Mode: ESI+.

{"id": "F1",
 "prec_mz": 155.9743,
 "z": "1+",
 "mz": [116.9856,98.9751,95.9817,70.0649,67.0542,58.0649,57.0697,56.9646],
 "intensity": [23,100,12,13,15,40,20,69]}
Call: No confident formula. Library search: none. Observed at 851 s. CE 35.

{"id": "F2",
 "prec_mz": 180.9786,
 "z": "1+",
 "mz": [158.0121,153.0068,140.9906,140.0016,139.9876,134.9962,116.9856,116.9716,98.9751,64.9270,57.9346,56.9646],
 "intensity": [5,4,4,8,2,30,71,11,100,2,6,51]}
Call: Reads as calcium adduct ion (CaC4H3N3O3+). The spectrum may be mixed. Observed at 854 s. CE 35.

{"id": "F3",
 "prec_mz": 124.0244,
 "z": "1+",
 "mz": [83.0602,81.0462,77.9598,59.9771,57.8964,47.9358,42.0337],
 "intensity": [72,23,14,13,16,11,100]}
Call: No confident formula. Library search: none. Observed at 853 s. CE 35.

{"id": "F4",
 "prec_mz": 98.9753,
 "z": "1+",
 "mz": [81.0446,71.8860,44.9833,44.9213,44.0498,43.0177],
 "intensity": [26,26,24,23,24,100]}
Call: No confident formula. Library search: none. Observed at 853 s. CE 35.

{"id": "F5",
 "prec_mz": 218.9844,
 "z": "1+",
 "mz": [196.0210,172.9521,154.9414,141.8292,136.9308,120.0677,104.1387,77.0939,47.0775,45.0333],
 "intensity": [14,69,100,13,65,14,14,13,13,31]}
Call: Reads as inorganic or metal-containing ion. Observed at 855 s. CE 35.

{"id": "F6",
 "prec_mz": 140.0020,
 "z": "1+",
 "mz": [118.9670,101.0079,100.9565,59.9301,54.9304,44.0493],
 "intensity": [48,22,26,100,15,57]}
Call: Reads as inorganic or metal-containing ion. Observed at 853 s. CE 35.

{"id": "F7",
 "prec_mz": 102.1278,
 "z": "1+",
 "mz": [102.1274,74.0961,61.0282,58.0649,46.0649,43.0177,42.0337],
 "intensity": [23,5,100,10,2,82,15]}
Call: Composition C6H16N+; not identified further. Much of the strong signal is not assigned to this ion. Observed at 852 s. CE 35.

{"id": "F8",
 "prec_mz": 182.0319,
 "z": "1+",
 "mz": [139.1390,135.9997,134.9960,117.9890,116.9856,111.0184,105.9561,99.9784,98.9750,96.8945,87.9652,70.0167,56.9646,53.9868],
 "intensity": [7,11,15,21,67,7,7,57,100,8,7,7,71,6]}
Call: Reads as inorganic or metal-containing ion. Observed at 854 s. CE 35.

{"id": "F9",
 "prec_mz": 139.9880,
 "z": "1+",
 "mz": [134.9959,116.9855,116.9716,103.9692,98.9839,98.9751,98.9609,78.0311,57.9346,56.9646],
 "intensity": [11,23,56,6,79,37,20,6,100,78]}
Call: Reads as inorganic or metal-containing ion. The spectrum may be mixed. Observed at 853 s. CE 35.

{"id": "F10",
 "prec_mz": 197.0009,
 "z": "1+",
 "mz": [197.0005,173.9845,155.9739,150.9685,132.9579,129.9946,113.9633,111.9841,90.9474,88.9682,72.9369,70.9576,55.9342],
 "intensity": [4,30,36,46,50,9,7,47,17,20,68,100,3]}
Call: Reads as inorganic or metal-containing ion. Observed at 852 s. CE 35.

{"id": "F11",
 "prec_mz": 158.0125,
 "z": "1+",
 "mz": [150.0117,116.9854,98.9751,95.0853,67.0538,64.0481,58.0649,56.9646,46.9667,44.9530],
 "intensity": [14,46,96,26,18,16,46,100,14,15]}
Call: Reads as inorganic or metal-containing ion. Observed at 854 s. CE 35.

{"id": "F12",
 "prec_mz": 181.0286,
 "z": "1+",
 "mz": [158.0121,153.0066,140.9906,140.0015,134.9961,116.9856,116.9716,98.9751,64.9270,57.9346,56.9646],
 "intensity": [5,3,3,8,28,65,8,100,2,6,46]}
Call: Reads as inorganic or metal-containing ion. Observed at 851 s. CE 35.

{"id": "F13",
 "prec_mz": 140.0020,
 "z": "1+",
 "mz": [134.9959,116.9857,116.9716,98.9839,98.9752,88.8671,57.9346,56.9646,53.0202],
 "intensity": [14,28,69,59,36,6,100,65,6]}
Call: Reads as inorganic or metal-containing ion. Observed at 852 s. CE 35.

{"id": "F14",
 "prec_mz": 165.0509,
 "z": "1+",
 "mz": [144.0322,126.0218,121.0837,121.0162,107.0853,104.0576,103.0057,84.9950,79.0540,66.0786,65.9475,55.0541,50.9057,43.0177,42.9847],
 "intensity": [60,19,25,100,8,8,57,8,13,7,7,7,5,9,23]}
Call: Reads as magnesium adduct ion (MgC6H9N2O2+). A better scan would help confirm this. Observed at 854 s. CE 35.

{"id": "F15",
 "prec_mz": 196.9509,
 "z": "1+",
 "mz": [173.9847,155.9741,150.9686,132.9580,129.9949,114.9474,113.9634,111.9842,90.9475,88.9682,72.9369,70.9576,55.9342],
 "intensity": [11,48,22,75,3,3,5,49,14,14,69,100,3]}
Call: Reads as inorganic or metal-containing ion. The spectrum may be mixed. Observed at 852 s. CE 35.

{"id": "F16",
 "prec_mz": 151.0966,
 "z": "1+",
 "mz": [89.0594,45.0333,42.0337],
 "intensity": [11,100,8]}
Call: [M+H]+ of C6H14O4; best candidate, uncertain: Triethylene glycol, OCCOCCOCCO. Likely class: Organooxygen compounds. Observed at 851 s. CE 35.
Candidates for C6H14O4 [M+H]+, with the chance of each: Triethylene glycol, OCCOCCOCCO, p=0.56; none of these, p=0.44
Fragment ions: m/z 89.0594 C4H9O2+ loss of C2H6O2; m/z 45.0333 C2H5O+

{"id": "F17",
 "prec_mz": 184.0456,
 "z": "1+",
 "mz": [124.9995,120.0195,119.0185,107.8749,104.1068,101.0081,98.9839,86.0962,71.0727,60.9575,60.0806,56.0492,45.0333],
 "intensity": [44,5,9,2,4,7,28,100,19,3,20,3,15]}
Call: No confident formula. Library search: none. The spectrum may be mixed. Observed at 851 s. CE 35.

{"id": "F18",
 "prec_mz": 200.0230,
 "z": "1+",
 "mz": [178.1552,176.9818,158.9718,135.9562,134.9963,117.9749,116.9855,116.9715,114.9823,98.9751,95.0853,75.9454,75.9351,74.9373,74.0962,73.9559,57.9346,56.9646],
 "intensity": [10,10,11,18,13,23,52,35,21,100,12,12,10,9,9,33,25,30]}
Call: Reads as inorganic or metal-containing ion. Observed at 851 s. CE 35.

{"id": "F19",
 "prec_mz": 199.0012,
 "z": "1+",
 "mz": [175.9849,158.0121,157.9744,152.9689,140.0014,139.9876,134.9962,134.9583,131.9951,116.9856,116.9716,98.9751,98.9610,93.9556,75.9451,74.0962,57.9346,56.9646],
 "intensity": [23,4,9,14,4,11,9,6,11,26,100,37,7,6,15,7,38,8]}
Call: Reads as inorganic or metal-containing ion. Observed at 854 s. CE 35.

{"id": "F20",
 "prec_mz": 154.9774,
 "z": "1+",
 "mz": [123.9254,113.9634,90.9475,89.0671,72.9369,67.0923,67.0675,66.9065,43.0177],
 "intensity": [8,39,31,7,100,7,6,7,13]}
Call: Reads as inorganic or metal-containing ion. Observed at 852 s. CE 35.

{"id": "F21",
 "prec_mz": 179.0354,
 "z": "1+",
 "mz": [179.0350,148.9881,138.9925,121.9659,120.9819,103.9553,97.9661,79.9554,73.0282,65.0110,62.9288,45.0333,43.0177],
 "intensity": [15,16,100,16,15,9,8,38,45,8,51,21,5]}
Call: Small ions: 73.0282 C3H5O2+, 45.0333 C2H5O+. No confident formula. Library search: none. Observed at 854 s. CE 35.

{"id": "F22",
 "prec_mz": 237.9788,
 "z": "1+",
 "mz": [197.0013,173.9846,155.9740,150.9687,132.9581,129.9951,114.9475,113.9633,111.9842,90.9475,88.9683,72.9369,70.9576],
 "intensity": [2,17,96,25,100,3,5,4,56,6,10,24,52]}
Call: Reads as inorganic or metal-containing ion. Observed at 855 s. CE 35.

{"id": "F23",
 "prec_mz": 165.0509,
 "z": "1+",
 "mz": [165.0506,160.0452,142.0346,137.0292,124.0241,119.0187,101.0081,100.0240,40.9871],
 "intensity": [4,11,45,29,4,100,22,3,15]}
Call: Reads as magnesium adduct ion (MgC6H9N2O2+). Observed at 853 s. CE 35.

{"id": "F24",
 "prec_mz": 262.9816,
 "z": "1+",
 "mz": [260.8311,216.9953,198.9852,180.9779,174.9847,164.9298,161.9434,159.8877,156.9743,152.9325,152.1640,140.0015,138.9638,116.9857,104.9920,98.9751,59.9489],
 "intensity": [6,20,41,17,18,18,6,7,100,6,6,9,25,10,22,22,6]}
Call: Reads as inorganic or metal-containing ion. Observed at 852 s. CE 35.

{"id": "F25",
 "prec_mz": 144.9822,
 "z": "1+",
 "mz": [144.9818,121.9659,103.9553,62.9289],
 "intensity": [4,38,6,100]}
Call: Reads as inorganic or metal-containing ion. Observed at 855 s. CE 35.

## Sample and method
Organism: Homo sapiens
MS platform: Thermo Orbitrap Fusion Lumos Tribrid
Method: HILIC positive mode
Treatment: untreated control
Health: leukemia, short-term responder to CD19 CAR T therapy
Material: CAR-T cells
Sample metadata: outcome: Short term responders
Study: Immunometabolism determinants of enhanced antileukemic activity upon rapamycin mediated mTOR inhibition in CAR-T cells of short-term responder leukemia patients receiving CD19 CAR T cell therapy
